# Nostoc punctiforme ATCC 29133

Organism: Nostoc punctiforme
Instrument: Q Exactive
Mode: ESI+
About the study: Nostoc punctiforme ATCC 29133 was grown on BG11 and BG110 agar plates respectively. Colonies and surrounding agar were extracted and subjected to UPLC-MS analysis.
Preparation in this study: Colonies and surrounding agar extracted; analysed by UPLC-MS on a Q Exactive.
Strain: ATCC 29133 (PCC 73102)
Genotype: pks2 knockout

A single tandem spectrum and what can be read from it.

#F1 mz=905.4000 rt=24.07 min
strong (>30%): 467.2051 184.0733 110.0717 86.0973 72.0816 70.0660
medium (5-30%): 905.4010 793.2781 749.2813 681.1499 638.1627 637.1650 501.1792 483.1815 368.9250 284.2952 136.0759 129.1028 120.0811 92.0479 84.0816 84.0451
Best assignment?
Small ions: 110.0717 C5H8N3+, 86.0973 C5H12N+, 84.0816 C5H10N+, 84.0451 C4H6NO+, 72.0816 C4H10N+, 70.0660 C4H8N+. Commonly read as 110.0717 (histidine immonium), 84.0451 (glutamate or glutamine fragment), 70.0660 (proline immonium), though other structures fit.
